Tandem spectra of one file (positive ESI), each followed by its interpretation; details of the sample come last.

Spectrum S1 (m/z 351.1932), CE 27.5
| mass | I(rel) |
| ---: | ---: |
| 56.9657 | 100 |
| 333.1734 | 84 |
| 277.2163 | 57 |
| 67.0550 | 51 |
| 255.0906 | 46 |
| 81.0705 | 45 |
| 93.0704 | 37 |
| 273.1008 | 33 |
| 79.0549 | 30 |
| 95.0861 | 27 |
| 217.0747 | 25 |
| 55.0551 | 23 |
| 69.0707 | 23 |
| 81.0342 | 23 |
Small ions: 95.0861 C7H11+, 93.0704 C7H9+, 81.0705 C6H9+. No confident formula. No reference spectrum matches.

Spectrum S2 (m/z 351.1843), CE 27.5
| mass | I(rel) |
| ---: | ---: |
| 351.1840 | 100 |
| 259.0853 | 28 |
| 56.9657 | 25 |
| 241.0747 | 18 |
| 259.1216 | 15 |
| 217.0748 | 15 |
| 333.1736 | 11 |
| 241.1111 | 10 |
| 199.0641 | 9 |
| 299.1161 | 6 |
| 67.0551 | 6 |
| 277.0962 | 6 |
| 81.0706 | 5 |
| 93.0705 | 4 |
Neutral losses: H2O to 333.1736. Small ions: 93.0705 C7H9+. No confident formula. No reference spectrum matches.

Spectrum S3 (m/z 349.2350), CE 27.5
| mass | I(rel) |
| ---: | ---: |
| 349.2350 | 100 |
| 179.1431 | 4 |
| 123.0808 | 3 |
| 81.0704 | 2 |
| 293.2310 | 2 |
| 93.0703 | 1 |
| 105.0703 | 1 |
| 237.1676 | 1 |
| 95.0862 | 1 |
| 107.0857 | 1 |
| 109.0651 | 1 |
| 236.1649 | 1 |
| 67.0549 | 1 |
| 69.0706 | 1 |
Small ions: 123.0808 C8H11O+, 109.0651 C7H9O+, 107.0857 C8H11+, 105.0703 C8H9+, 95.0862 C7H11+, 93.0703 C7H9+, 81.0704 C6H9+. No confident formula. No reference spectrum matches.

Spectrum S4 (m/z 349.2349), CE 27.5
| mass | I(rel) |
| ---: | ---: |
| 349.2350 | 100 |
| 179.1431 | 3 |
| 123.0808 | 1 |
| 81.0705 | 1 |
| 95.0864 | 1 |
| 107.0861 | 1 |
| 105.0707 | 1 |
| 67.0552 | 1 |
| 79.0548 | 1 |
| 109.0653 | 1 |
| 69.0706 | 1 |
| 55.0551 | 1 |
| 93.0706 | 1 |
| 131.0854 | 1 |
Small ions: 131.0854 C10H11+, 123.0808 C8H11O+, 109.0653 C7H9O+, 107.0861 C8H11+, 81.0705 C6H9+, 79.0548 C6H7+. No confident formula. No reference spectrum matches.

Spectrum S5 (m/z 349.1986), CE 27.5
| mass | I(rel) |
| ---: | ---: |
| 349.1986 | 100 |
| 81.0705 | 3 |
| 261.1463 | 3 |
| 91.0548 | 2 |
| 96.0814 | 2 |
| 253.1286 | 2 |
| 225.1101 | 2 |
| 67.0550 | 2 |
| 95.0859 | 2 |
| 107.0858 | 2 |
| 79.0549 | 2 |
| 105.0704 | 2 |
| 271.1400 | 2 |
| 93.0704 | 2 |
Ion formula probably C18H30NaO5+. (p = 0.78).
Assigned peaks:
  m/z 67.0550 C5H7+
  m/z 79.0549 C6H7+
  m/z 81.0705 C6H9+
  m/z 91.0548 C7H7+
  m/z 93.0704 C7H9+
  m/z 95.0859 C7H11+
  m/z 105.0704 C8H9+
  m/z 107.0858 C8H11+
  m/z 225.1101 C10H18NaO4+
  m/z 261.1463 C14H22NaO3+
  m/z 349.1986 precursor

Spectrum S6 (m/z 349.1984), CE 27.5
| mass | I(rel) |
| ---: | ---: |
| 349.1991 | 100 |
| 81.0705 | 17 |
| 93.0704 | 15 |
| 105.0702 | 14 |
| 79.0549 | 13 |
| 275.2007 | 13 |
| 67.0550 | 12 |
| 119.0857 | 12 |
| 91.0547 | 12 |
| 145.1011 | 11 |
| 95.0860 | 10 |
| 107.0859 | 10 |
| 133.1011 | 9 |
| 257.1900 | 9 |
Ion C18H30NaO5+, likely [M+Na]+ of C18H30O5; structure open. (p = 0.81).
Assigned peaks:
  m/z 67.0550 C5H7+
  m/z 79.0549 C6H7+
  m/z 81.0705 C6H9+
  m/z 91.0547 C7H7+
  m/z 93.0704 C7H9+
  m/z 95.0860 C7H11+
  m/z 105.0702 C8H9+
  m/z 107.0859 C8H11+
  m/z 119.0857 C9H11+
  m/z 133.1011 C10H13+
  m/z 145.1011 C11H13+
  m/z 257.1900 C18H25O+
  m/z 275.2007 C18H27O2+
  m/z 349.1991 precursor

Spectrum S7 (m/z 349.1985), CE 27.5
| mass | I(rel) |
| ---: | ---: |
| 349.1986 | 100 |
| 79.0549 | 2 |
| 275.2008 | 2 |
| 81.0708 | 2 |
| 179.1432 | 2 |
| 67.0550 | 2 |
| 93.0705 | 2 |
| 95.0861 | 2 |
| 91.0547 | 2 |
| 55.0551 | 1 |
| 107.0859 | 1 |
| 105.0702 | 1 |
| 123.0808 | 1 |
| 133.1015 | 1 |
Ion C18H30NaO5+, likely [M+Na]+ of C18H30O5; structure open. (p = 0.78).
Assigned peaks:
  m/z 55.0551 C4H7+
  m/z 67.0550 C5H7+
  m/z 79.0549 C6H7+
  m/z 81.0708 C6H9+
  m/z 91.0547 C7H7+
  m/z 93.0705 C7H9+
  m/z 95.0861 C7H11+
  m/z 105.0702 C8H9+
  m/z 107.0859 C8H11+
  m/z 123.0808 C8H11O+
  m/z 133.1015 C10H13+
  m/z 179.1432 C12H19O+
  m/z 275.2008 C18H27O2+
  m/z 349.1986 precursor

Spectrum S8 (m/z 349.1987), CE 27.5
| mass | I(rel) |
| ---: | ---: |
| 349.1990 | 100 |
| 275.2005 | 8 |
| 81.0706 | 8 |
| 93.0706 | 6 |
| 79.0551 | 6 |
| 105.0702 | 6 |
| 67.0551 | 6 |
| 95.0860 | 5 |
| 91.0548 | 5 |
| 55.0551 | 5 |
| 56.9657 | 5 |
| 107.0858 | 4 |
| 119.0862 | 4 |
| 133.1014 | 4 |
Ion C18H30NaO5+, likely [M+Na]+ of C18H30O5; structure open. (p = 0.79).
Assigned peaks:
  m/z 55.0551 C4H7+
  m/z 67.0551 C5H7+
  m/z 79.0551 C6H7+
  m/z 81.0706 C6H9+
  m/z 91.0548 C7H7+
  m/z 93.0706 C7H9+
  m/z 95.0860 C7H11+
  m/z 105.0702 C8H9+
  m/z 107.0858 C8H11+
  m/z 119.0862 C9H11+
  m/z 133.1014 C10H13+
  m/z 275.2005 C18H27O2+
  m/z 349.1990 precursor

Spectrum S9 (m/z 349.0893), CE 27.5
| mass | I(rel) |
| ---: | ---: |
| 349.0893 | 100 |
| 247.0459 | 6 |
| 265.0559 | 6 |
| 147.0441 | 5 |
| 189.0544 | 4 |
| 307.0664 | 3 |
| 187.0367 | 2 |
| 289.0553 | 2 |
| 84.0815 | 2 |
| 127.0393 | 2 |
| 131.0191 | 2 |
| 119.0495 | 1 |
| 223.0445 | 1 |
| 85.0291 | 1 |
Neutral losses: C6H10O5 to 187.0367. Small ions: 127.0393 C6H7O3+, 85.0291 C4H5O2+. No confident formula. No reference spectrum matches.

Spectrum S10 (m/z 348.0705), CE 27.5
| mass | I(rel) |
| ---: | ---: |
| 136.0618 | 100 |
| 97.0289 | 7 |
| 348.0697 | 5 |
[M+H]+ of C10H14N5O7P, probably adenosine 5'-monophosphate, Nc1ncnc2c1ncn2C1OC(COP(=O)(O)O)C(O)C1O. Class: Purine nucleotides. (p = 0.78).
Assigned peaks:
  m/z 97.0289 C5H5O2+
  m/z 136.0618 C5H6N5+ protonated adenine
  m/z 348.0697 precursor
Chance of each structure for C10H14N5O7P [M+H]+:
  78% adenosine 5'-monophosphate, Nc1ncnc2c1ncn2C1OC(COP(=O)(O)O)C(O)C1O
  5% 2'-Adenylic acid, Nc1ncnc2c1ncn2C1OC(CO)C(O)C1OP(=O)(O)O
  4% 3'-AMP, Nc1ncnc2c1ncn2C1OC(CO)C(OP(=O)(O)O)C1O
  3% 7-(5-O-phosphono-ribofuranosyl)-7H-purin-2-amine, N=c1nc2ncn(C3OC(COP(=O)(O)O)C(O)C3O)c2c[nH]1
  10% other

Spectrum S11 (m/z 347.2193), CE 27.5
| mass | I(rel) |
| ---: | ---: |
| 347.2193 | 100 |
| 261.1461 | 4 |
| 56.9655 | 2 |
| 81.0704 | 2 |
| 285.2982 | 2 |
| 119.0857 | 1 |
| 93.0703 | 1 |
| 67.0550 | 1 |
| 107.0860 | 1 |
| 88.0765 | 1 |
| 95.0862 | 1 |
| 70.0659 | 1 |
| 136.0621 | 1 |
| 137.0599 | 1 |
Small ions: 136.0621 C5H6N5+, 119.0857 C9H11+, 107.0860 C8H11+, 95.0862 C7H11+, 93.0703 C7H9+, 81.0704 C6H9+. Often a marker: 136.0621 (protonated adenine); isomers are possible. No confident formula. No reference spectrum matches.

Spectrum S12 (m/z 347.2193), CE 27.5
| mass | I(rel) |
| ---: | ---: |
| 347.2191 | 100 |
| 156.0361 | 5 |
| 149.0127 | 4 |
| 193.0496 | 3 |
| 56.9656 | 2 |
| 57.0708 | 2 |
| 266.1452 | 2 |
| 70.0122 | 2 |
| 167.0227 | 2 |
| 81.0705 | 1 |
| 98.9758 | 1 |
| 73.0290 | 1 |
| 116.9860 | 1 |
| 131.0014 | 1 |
Small ions: 81.0705 C6H9+, 73.0290 C3H5O2+. No confident formula. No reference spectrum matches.

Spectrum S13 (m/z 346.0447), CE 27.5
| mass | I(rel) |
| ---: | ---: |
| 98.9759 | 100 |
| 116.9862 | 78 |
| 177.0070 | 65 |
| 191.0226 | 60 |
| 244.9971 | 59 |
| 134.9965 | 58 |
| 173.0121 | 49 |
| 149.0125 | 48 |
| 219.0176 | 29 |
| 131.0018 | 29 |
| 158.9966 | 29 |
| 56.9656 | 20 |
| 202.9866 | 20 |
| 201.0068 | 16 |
Reads as metal adduct ion. (p = 0.80).

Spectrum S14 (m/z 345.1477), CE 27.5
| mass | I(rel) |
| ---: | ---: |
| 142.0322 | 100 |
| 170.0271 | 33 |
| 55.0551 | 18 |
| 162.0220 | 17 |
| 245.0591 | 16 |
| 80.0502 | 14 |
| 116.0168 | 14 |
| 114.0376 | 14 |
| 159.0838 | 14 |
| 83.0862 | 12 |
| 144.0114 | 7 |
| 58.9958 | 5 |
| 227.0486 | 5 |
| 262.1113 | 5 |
Ion formula probably C15H25N2O5S+. (p = 0.73).
Assigned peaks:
  m/z 55.0551 C4H7+
  m/z 58.9958 C2H3S+
  m/z 80.0502 C5H6N+
  m/z 83.0862 C6H11+
  m/z 114.0376 C5H8NS+
  m/z 116.0168 C4H6NOS+
  m/z 142.0322 C6H8NOS+
  m/z 144.0114 C5H6NO2S+
  m/z 159.0838 C8H15OS+
  m/z 162.0220 C5H8NO3S+
  m/z 170.0271 C7H8NO2S+
  m/z 227.0486 C9H11N2O3S+
  m/z 245.0591 C9H13N2O4S+
  m/z 262.1113 C11H20NO4S+

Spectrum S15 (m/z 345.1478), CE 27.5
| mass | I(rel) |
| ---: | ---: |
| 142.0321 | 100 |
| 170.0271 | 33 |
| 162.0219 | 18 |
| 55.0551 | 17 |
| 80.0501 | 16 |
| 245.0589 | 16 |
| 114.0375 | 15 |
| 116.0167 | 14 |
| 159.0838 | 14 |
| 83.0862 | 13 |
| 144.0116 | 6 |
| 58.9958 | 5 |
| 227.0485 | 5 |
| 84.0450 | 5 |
Ion formula probably C15H25N2O5S+. (p = 0.73).
Assigned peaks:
  m/z 55.0551 C4H7+
  m/z 58.9958 C2H3S+
  m/z 80.0501 C5H6N+
  m/z 83.0862 C6H11+
  m/z 84.0450 C4H6NO+
  m/z 114.0375 C5H8NS+
  m/z 116.0167 C4H6NOS+
  m/z 142.0321 C6H8NOS+
  m/z 144.0116 C5H6NO2S+
  m/z 159.0838 C8H15OS+
  m/z 162.0219 C5H8NO3S+
  m/z 170.0271 C7H8NO2S+
  m/z 227.0485 C9H11N2O3S+
  m/z 245.0589 C9H13N2O4S+

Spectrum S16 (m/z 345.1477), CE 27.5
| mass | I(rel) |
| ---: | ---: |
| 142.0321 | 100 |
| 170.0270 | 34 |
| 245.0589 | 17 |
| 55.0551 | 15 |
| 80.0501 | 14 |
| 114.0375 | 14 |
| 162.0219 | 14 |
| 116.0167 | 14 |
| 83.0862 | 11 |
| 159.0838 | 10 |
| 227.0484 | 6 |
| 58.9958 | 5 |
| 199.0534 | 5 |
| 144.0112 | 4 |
Ion formula probably C15H25N2O5S+. (p = 0.73).
Assigned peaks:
  m/z 55.0551 C4H7+
  m/z 58.9958 C2H3S+
  m/z 80.0501 C5H6N+
  m/z 83.0862 C6H11+
  m/z 114.0375 C5H8NS+
  m/z 116.0167 C4H6NOS+
  m/z 142.0321 C6H8NOS+
  m/z 144.0112 C5H6NO2S+
  m/z 159.0838 C8H15OS+
  m/z 162.0219 C5H8NO3S+
  m/z 170.0270 C7H8NO2S+
  m/z 199.0534 C8H11N2O2S+
  m/z 227.0484 C9H11N2O3S+
  m/z 245.0589 C9H13N2O4S+

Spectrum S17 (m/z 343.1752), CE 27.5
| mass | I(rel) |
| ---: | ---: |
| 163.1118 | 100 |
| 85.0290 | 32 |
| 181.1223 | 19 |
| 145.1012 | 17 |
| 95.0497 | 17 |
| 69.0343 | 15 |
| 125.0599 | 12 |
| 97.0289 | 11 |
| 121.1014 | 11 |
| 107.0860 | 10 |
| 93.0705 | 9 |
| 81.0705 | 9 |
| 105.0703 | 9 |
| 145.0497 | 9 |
Ion C17H27O7+, likely [M+H]+ of C17H26O7; structure open. (p = 0.75).
Assigned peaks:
  m/z 69.0343 C4H5O+
  m/z 81.0705 C6H9+
  m/z 85.0290 C4H5O2+
  m/z 93.0705 C7H9+
  m/z 95.0497 C6H7O+
  m/z 97.0289 C5H5O2+
  m/z 105.0703 C8H9+
  m/z 107.0860 C8H11+
  m/z 121.1014 C9H13+
  m/z 125.0599 C7H9O2+
  m/z 145.0497 C6H9O4+
  m/z 145.1012 C11H13+
  m/z 163.1118 C11H15O+
  m/z 181.1223 C11H17O2+
Chance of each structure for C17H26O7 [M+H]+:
  13% Jasmolone glucoside, CCC=CCC1=C(C)C(OC2OC(CO)C(O)C(O)C2O)CC1=O
  87% other

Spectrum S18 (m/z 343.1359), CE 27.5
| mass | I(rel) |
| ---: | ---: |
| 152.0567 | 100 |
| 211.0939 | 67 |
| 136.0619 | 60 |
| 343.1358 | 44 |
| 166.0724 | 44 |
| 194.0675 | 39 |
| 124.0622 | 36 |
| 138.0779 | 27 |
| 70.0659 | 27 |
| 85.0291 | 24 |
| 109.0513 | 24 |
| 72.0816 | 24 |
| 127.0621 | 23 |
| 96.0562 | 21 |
Ion formula probably C12H19N6O6+. (p = 0.55).
Assigned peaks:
  m/z 70.0659 C4H8N+
  m/z 72.0816 C4H10N+
  m/z 85.0291 C4H5O2+
  m/z 96.0562 C4H6N3+
  m/z 109.0513 C4H5N4+
  m/z 127.0621 C4H7N4O+
  m/z 136.0619 C5H6N5+
  m/z 138.0779 C5H8N5+
  m/z 152.0567 C5H6N5O+
  m/z 194.0675 C7H8N5O2+
  m/z 211.0939 C7H11N6O2+
  m/z 343.1358 precursor

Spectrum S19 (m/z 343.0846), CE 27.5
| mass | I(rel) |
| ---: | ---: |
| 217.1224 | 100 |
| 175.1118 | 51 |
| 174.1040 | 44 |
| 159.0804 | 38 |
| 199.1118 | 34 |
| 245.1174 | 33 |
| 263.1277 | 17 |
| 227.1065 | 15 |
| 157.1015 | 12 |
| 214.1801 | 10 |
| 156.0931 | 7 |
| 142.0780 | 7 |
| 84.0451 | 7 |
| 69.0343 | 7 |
Ion C15H19O7S+, likely [M+H]+ of C15H18O7S; structure open. (p = 0.88).
Assigned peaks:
  m/z 69.0343 C4H5O+
  m/z 157.1015 C12H13+
  m/z 159.0804 C11H11O+
  m/z 174.1040 C12H14O+•
  m/z 175.1118 C12H15O+
  m/z 199.1118 C14H15O+
  m/z 217.1224 C14H17O2+
  m/z 245.1174 C15H17O3+
  m/z 263.1277 C15H19O4+
Chance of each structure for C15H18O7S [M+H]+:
  9% CC1=CC(=O)C2=C(C)CCC3C(OC(=O)C3(C)OS(=O)(=O)O)C12 (in silico)
  3% CC1=CC(=O)C2=C(C)CC3OC(=O)C(C)(OS(=O)(=O)O)C3CC12 (in silico)
  88% other

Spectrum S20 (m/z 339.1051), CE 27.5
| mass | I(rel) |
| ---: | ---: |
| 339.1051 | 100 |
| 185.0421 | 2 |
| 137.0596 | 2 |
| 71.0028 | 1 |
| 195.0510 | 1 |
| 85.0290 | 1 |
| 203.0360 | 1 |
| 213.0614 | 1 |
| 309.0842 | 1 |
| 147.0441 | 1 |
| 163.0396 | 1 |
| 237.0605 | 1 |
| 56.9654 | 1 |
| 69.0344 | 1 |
Ion formula probably C14H20NaO8+. (p = 0.78).
Assigned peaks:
  m/z 69.0344 C4H5O+
  m/z 85.0290 C4H5O2+
  m/z 137.0596 C8H9O2+
  m/z 147.0441 C9H7O2+
  m/z 163.0396 C9H7O3+
  m/z 185.0421 C6H10NaO5+
  m/z 195.0510 C6H11O7+
  m/z 213.0614 C6H13O8+
  m/z 237.0605 C8H13O8+
  m/z 339.1051 precursor
Chance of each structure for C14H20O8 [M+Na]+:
  8% COc1ccccc1OC1OC(CO)C(O)C(O)C(O)C1O
  4% Hydroxytyrosol 1-O-glucoside, OCC1OC(OCCc2ccc(O)c(O)c2)C(O)C(O)C1O
  88% other

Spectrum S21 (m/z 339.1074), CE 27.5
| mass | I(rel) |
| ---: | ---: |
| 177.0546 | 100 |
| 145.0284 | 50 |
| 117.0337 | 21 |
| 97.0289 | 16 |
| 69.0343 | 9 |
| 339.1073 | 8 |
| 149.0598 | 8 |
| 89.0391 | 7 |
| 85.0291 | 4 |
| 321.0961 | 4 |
Tentatively HY-N2723, COc1cc(C=CC(=O)OCC2OC(O)C(O)C(O)C2O)ccc1O or a related isomer (C16H20O9, [M+H-H2O]+). Class: Cinnamic acids and derivatives. (p = 0.51).
Assigned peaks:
  m/z 69.0343 C4H5O+
  m/z 85.0291 C4H5O2+
  m/z 89.0391 C7H5+
  m/z 97.0289 C5H5O2+
  m/z 117.0337 C8H5O+
  m/z 145.0284 C9H5O2+
  m/z 149.0598 C9H9O2+
  m/z 177.0546 C10H9O3+
  m/z 339.1073 precursor
Chance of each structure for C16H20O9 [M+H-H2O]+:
  19% HY-N2723, COc1cc(C=CC(=O)OCC2OC(O)C(O)C(O)C2O)ccc1O
  14% Feruloyl Hexoside, COc1cc(C=CC(=O)OC2OC(CO)C(O)C(O)C2O)ccc1O
  67% other

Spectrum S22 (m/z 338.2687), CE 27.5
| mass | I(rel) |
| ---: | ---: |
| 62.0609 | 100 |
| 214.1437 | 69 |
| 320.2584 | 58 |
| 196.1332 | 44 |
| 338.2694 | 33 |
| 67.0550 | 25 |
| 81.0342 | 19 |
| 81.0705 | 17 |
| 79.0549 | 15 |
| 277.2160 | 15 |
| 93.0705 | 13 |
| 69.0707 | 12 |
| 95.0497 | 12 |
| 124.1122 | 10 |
A weak lead: NAE 18:3;O, C20H35NO3, [M+H]+. (p = 0.68).
Assigned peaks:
  m/z 62.0609 C2H8NO+
  m/z 67.0550 C5H7+
  m/z 69.0707 C5H9+
  m/z 79.0549 C6H7+
  m/z 81.0342 C5H5O+
  m/z 81.0705 C6H9+
  m/z 93.0705 C7H9+
  m/z 95.0497 C6H7O+
  m/z 124.1122 C8H14N+
  m/z 196.1332 C11H18NO2+
  m/z 214.1437 C11H20NO3+
  m/z 277.2160 C18H29O2+
  m/z 320.2584 C20H34NO2+
  m/z 338.2694 precursor

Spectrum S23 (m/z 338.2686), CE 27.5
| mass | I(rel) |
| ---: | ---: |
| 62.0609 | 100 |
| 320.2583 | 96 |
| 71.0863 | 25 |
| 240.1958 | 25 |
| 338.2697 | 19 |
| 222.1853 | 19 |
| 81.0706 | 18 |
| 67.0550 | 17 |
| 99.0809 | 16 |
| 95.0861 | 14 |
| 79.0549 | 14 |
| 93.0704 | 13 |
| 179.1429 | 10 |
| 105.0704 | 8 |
Likely the lipid NAE 18:3;O (C20H35NO3, [M+H]+). (p = 0.81).
Assigned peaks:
  m/z 62.0609 C2H8NO+
  m/z 67.0550 C5H7+
  m/z 71.0863 C5H11+
  m/z 79.0549 C6H7+
  m/z 81.0706 C6H9+
  m/z 93.0704 C7H9+
  m/z 95.0861 C7H11+
  m/z 99.0809 C6H11O+
  m/z 105.0704 C8H9+
  m/z 179.1429 C12H19O+
  m/z 222.1853 C14H24NO+
  m/z 240.1958 C14H26NO2+
  m/z 320.2583 C20H34NO2+
  m/z 338.2697 precursor

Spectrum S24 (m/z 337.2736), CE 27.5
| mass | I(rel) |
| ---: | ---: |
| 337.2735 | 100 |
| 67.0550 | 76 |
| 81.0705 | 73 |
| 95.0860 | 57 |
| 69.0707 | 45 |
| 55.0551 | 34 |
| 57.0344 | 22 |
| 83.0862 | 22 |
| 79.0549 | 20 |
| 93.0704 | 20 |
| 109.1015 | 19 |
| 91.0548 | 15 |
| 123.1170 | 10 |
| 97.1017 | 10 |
Likely the lipid MG 18:2 (C21H38O4, [M+H-H2O]+). (p = 0.70).
Assigned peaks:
  m/z 55.0551 C4H7+
  m/z 57.0344 C3H5O+
  m/z 67.0550 C5H7+
  m/z 69.0707 C5H9+
  m/z 79.0549 C6H7+
  m/z 81.0705 C6H9+
  m/z 83.0862 C6H11+
  m/z 91.0548 C7H7+
  m/z 93.0704 C7H9+
  m/z 95.0860 C7H11+
  m/z 97.1017 C7H13+
  m/z 109.1015 C8H13+
  m/z 123.1170 C9H15+
  m/z 337.2735 precursor

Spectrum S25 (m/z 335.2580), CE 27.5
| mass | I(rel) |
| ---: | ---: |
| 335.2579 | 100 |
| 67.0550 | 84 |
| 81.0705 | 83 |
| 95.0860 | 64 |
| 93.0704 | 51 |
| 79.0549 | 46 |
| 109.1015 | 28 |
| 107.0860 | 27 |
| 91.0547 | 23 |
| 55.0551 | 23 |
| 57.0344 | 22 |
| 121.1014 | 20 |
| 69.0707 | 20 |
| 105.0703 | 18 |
A weak lead: MG 18:3, C21H36O4, [M+H-H2O]+. (p = 0.60).
Assigned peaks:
  m/z 55.0551 C4H7+
  m/z 57.0344 C3H5O+
  m/z 67.0550 C5H7+
  m/z 69.0707 C5H9+
  m/z 79.0549 C6H7+
  m/z 81.0705 C6H9+
  m/z 91.0547 C7H7+
  m/z 93.0704 C7H9+
  m/z 95.0860 C7H11+
  m/z 105.0703 C8H9+
  m/z 107.0860 C8H11+
  m/z 109.1015 C8H13+
  m/z 121.1014 C9H13+
  m/z 335.2579 precursor

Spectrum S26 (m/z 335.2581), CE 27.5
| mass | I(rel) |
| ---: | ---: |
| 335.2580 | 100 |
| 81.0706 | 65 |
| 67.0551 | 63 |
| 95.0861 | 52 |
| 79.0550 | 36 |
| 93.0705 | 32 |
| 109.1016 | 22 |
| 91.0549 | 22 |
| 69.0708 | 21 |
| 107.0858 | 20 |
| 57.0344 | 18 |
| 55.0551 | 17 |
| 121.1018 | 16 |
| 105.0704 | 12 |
A weak lead: MG 18:3, C21H36O4, [M+H-H2O]+. (p = 0.59).
Assigned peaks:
  m/z 55.0551 C4H7+
  m/z 57.0344 C3H5O+
  m/z 67.0551 C5H7+
  m/z 69.0708 C5H9+
  m/z 79.0550 C6H7+
  m/z 81.0706 C6H9+
  m/z 91.0549 C7H7+
  m/z 93.0705 C7H9+
  m/z 95.0861 C7H11+
  m/z 105.0704 C8H9+
  m/z 107.0858 C8H11+
  m/z 109.1016 C8H13+
  m/z 121.1018 C9H13+
  m/z 335.2580 precursor

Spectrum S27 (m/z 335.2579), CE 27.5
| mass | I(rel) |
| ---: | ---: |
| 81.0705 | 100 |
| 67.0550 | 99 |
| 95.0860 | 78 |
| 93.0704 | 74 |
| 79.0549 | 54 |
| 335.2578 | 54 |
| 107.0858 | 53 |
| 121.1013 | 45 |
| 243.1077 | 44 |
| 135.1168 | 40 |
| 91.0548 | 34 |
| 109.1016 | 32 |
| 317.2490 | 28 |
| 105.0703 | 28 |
A weak lead: MG 18:3, C21H36O4, [M+H-H2O]+. (p = 0.58).
Assigned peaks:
  m/z 67.0550 C5H7+
  m/z 79.0549 C6H7+
  m/z 81.0705 C6H9+
  m/z 91.0548 C7H7+
  m/z 93.0704 C7H9+
  m/z 95.0860 C7H11+
  m/z 105.0703 C8H9+
  m/z 107.0858 C8H11+
  m/z 109.1016 C8H13+
  m/z 121.1013 C9H13+
  m/z 135.1168 C10H15+
  m/z 317.2490 C21H33O2+
  m/z 335.2578 precursor

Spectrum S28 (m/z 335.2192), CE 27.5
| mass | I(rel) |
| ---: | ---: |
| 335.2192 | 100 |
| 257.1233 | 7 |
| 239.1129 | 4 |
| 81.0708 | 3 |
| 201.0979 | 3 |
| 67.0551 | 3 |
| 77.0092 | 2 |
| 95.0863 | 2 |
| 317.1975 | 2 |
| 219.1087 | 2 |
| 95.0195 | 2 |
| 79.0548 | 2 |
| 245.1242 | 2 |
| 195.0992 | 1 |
Ion formula probably C18H32NaO4+.

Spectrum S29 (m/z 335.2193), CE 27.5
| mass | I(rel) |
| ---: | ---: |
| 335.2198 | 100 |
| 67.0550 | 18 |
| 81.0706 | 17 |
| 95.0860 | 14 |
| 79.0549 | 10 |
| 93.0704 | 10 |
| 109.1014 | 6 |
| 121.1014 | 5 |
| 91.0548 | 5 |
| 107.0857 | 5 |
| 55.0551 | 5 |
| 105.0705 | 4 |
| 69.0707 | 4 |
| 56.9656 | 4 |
Ion C18H32NaO4+, likely [M+Na]+ of C18H32O4; structure open. (p = 0.75).
Assigned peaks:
  m/z 55.0551 C4H7+
  m/z 67.0550 C5H7+
  m/z 69.0707 C5H9+
  m/z 79.0549 C6H7+
  m/z 81.0706 C6H9+
  m/z 91.0548 C7H7+
  m/z 93.0704 C7H9+
  m/z 95.0860 C7H11+
  m/z 105.0705 C8H9+
  m/z 107.0857 C8H11+
  m/z 109.1014 C8H13+
  m/z 121.1014 C9H13+
  m/z 335.2198 precursor

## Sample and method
Organism listed for the study: Taraxacum mongolicum
Mass spectrometer: Q Exactive
Study: Reference metabolome of Taraxacum mongolicum, several tissues, redundant spectra removed
